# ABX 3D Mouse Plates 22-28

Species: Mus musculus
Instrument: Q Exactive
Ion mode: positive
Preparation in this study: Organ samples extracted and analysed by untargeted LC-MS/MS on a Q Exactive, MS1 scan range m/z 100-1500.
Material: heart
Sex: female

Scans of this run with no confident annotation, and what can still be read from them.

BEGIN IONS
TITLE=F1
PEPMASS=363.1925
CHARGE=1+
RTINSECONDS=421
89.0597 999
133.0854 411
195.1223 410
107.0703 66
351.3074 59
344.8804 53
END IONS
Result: Best ion formula, uncertain: C19H32KO4+. Another ion of the same compound would help confirm this. Estimated probability 0.60.
Assigned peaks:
- 107.0703 C4H11O3+

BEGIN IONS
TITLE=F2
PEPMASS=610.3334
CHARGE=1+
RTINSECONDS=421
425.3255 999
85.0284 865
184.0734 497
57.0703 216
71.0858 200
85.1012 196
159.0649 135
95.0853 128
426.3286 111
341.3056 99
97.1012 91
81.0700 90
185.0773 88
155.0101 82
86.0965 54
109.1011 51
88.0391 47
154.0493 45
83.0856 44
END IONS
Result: A weak lead: PS 22:1;O, C28H52NO11P, [M+H]+. Estimated probability 0.85.
Assigned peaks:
- 57.0703 C4H9+
- 71.0858 C5H11+
- 81.0700 C6H9+
- 83.0856 C6H11+
- 85.0284 C4H5O2+
- 85.1012 C6H13+
- 86.0965 C5H12N+
- 88.0391 C3H6NO2+
- 95.0853 C7H11+
- 97.1012 C7H13+
- 109.1011 C8H13+
- 154.0493 C7H8NO3+
- 155.0101 C3H8O5P+
- 159.0649 C7H11O4+
- 184.0734 C5H15NO4P+
- 341.3056 C21H41O3+
- 425.3255 C25H45O5+

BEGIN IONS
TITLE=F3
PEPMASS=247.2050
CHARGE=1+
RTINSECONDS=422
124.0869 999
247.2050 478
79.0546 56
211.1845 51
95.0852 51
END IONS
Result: Best ion formula, uncertain: C17H27O+.

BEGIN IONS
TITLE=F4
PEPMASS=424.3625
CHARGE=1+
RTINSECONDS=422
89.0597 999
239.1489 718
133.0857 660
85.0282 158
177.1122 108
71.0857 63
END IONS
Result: [M+NH4]+ of C22H46O6; probably Laureth-5, CCCCCCCCCCCCOCCOCCOCCOCCOCCO or a near isomer. Estimated probability 0.77.
Structure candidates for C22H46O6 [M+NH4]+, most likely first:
- Laureth-5, CCCCCCCCCCCCOCCOCCOCCOCCOCCO, p=48%
- CCCCCCCCCCC(C)OCCOCCOCCOCCOCCO, p=17%
- CCCCCCCCCC(CC)OCCOCCOCCOCCOCCO, p=9%
- CCCCCCCC(CCCC)OCCOCCOCCOCCOCCO, p=4%
- not listed, p=22%
Assigned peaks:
- 71.0857 C5H11+
- 85.0282 C4H5O2+
- 239.1489 C10H23O6+

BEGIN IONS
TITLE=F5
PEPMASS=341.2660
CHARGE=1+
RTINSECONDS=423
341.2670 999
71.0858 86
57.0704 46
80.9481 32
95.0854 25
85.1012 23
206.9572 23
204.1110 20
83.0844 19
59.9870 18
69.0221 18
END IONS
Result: [M+Na]+ of C18H38O4; probably Triethylene Glycol Monododecyl Ether, CCCCCCCCCCCCOCCOCCOCCO or a near isomer. Another ion of the same compound would help confirm this. Estimated probability 0.70.
Assigned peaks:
- 57.0704 C4H9+
- 71.0858 C5H11+
- 85.1012 C6H13+
- 95.0854 C7H11+
- 341.2670 precursor

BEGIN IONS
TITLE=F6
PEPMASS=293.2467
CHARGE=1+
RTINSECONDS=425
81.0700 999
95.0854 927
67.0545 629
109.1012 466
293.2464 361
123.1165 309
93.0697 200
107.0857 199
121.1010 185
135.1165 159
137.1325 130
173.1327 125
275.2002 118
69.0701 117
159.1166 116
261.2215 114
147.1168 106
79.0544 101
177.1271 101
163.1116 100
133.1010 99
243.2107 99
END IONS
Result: A weak lead: FA 18:3 methyl ester, C19H32O2, [M+H]+. Estimated probability 0.59.
Assigned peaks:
- 67.0545 C5H7+
- 69.0701 C5H9+
- 79.0544 C6H7+
- 81.0700 C6H9+
- 93.0697 C7H9+
- 95.0854 C7H11+
- 107.0857 C8H11+
- 109.1012 C8H13+
- 121.1010 C9H13+
- 123.1165 C9H15+
- 133.1010 C10H13+
- 135.1165 C10H15+
- 137.1325 C10H17+
- 147.1168 C11H15+
- 159.1166 C12H15+
- 163.1116 C11H15O+
- 177.1271 C12H17O+
- 243.2107 C18H27+
- 261.2215 C18H29O+
- 293.2464 precursor

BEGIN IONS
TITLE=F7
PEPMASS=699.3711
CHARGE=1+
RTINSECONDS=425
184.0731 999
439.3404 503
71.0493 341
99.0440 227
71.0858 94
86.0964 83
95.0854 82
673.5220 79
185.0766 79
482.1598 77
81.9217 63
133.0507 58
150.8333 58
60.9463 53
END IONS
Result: Fragments with one fitting formula: 133.0507 C6H5N4+, 99.0440 C5H7O2+, 95.0854 C7H11+, 86.0964 C5H12N+, 71.0858 C5H11+, 71.0493 C4H7O+.

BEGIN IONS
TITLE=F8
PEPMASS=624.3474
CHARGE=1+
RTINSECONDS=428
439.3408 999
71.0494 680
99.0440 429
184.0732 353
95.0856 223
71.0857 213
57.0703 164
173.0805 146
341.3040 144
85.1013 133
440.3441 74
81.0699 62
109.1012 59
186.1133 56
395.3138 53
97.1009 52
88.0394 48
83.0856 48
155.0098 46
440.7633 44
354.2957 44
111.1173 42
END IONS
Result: A weak lead: PS 23:1;O, C29H54NO11P, [M+H]+. Estimated probability 0.73.
Assigned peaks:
- 57.0703 C4H9+
- 71.0494 C4H7O+
- 71.0857 C5H11+
- 81.0699 C6H9+
- 83.0856 C6H11+
- 85.1013 C6H13+
- 88.0394 C3H6NO2+
- 95.0856 C7H11+
- 97.1009 C7H13+
- 99.0440 C5H7O2+
- 109.1012 C8H13+
- 111.1173 C8H15+
- 155.0098 C3H8O5P+
- 173.0805 C8H13O4+
- 184.0732 C5H15NO4P+
- 186.1133 C9H16NO3+
- 341.3040 C21H41O3+
- 439.3408 C26H47O5+

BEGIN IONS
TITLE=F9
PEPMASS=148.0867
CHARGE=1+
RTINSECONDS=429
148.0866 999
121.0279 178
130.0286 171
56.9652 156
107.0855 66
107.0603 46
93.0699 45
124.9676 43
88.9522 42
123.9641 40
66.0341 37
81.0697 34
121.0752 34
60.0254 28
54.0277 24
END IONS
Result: Best ion formula, uncertain: C8H10N3+.

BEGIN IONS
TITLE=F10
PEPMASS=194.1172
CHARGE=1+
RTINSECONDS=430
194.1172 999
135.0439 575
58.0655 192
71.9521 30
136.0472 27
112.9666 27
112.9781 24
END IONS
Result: [M]+ of C11H16NO2; best candidate, uncertain: (4-carboxyphenyl)methyl-trimethylazanium, C[N+](C)(C)Cc1ccc(C(=O)O)cc1. Estimated probability 0.57.
Structure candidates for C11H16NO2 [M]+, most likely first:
- (4-carboxyphenyl)methyl-trimethylazanium, C[N+](C)(C)Cc1ccc(C(=O)O)cc1, p=57%
- (3-carboxyphenyl)methyl-trimethylazanium, C[N+](C)(C)Cc1cccc(C(=O)O)c1, p=6%
- not listed, p=37%
Assigned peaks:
- 58.0655 C3H8N+
- 135.0439 C8H7O2+
- 194.1172 precursor

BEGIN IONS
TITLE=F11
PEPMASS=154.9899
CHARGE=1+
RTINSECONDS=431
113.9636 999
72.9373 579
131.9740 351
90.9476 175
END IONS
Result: Reads as inorganic or metal-containing ion. Estimated probability 0.80.

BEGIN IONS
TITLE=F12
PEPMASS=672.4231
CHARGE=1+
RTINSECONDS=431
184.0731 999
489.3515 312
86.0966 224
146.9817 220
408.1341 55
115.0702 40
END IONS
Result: Best ion formula, uncertain: C33H64NNaO9P+. Estimated probability 0.63.
Assigned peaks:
- 86.0966 C5H12N+
- 146.9817 C2H5NaO4P+

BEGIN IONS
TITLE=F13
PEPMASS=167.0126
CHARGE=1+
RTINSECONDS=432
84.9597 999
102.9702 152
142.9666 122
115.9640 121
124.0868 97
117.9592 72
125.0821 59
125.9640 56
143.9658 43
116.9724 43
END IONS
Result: Reads as inorganic or metal-containing ion. Estimated probability 0.80.

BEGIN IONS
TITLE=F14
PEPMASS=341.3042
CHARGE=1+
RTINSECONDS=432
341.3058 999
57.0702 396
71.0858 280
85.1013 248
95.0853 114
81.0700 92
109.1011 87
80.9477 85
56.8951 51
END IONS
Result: Ion formula C21H41O3+; adduct and structure open. This scan alone may not settle the call. Estimated probability 0.97.
Assigned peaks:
- 57.0702 C4H9+
- 71.0858 C5H11+
- 81.0700 C6H9+
- 85.1013 C6H13+
- 95.0853 C7H11+
- 109.1011 C8H13+
- 341.3058 precursor

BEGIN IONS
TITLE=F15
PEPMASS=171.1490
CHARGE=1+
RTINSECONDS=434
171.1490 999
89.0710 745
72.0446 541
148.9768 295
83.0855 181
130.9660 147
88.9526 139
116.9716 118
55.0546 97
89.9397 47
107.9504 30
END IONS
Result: [M+H]+ of C9H18N2O; best candidate, uncertain: 3-Cyclohexyl-1,1-dimethylurea, CN(C)C(=O)NC1CCCCC1. Estimated probability 0.57.
Structure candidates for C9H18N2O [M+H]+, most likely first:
- 3-Cyclohexyl-1,1-dimethylurea, CN(C)C(=O)NC1CCCCC1, p=57%
- not listed, p=43%
Assigned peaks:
- 55.0546 C4H7+
- 72.0446 C3H6NO+
- 83.0855 C6H11+
- 89.0710 C3H9N2O+
- 171.1490 precursor

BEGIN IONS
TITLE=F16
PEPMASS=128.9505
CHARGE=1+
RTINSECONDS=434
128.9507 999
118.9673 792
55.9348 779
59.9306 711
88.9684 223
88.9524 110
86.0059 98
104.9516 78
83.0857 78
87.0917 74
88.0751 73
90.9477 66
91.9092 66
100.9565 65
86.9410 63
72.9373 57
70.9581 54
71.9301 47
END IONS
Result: Reads as inorganic or metal-containing ion. Estimated probability 0.80.

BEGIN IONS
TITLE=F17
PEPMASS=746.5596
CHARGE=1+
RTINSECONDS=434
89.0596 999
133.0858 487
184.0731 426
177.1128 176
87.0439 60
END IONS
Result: Fragments with one fitting formula: 133.0858 C6H13O3+, 89.0596 C4H9O2+, 87.0439 C4H7O2+. Commonly read as 133.0858 (polyethylene glycol unit), 89.0596 (polyethylene glycol unit), though other structures fit.

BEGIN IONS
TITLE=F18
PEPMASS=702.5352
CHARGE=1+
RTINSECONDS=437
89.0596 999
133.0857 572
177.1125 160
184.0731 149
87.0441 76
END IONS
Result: Ion C35H76NO12+, likely [M+NH4]+ of C35H72O12; structure open. Estimated probability 0.85.
Structure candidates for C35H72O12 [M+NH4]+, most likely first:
- CCCCCCCCCCCCCOCCOCCOCCOCCOCCOCCOCCOCCOCCOCCOCCO, p=46%
- CC(C)CCCCCCCCCCOCCOCCOCCOCCOCCOCCOCCOCCOCCOCCOCCO, p=4%
- not listed, p=50%
Assigned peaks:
- 87.0441 C4H7O2+
- 89.0596 C4H9O2+
- 133.0857 C6H13O3+
- 177.1125 C8H17O4+
- 184.0731 C9H12O4+•

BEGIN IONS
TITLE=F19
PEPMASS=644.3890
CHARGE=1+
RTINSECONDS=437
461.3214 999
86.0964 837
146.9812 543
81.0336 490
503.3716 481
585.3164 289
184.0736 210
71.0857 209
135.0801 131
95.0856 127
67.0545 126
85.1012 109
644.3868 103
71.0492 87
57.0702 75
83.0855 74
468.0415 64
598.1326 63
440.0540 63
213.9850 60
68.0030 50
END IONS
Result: Ion formula C31H60NNaO9P+; adduct and structure open. This scan alone may not settle the call. Estimated probability 0.91.
Assigned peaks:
- 57.0702 C4H9+
- 67.0545 C5H7+
- 71.0492 C4H7O+
- 71.0857 C5H11+
- 81.0336 C5H5O+
- 83.0855 C6H11+
- 85.1012 C6H13+
- 86.0964 C5H12N+
- 95.0856 C7H11+
- 135.0801 C9H11O+
- 146.9812 C2H5NaO4P+
- 503.3716 C29H52NaO5+
- 585.3164 C28H51NaO9P+
- 644.3868 precursor

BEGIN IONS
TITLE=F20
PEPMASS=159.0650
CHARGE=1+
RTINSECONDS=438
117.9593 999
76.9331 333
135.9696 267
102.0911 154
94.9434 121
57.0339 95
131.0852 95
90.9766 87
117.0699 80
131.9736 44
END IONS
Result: Reads as inorganic or metal-containing ion. This scan alone may not settle the call. Estimated probability 0.78.

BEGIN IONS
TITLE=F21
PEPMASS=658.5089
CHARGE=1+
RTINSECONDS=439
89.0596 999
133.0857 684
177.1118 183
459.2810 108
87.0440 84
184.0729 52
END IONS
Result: Ion C33H72NO11+, likely [M+NH4]+ of C33H68O11; structure open. Estimated probability 0.78.
Structure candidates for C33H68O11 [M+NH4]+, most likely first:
- C13-Alcohol-10-ethoxylate, CCCCCCCCCCCCCOCCOCCOCCOCCOCCOCCOCCOCCOCCOCCO, p=23%
- CCCCCCCCCCCC(C)OCCOCCOCCOCCOCCOCCOCCOCCOCCOCCO, p=20%
- CC(C)CCCCCCCCCCOCCOCCOCCOCCOCCOCCOCCOCCOCCOCCO, p=5%
- not listed, p=52%
Assigned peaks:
- 87.0440 C4H7O2+
- 89.0596 C4H9O2+
- 133.0857 C6H13O3+
- 177.1118 C8H17O4+
- 459.2810 C20H43O11+

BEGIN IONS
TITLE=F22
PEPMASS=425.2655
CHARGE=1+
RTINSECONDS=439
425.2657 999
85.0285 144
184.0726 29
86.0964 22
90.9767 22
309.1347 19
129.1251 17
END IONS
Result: Fragments with one fitting formula: 86.0964 C5H12N+, 85.0285 C4H5O2+.
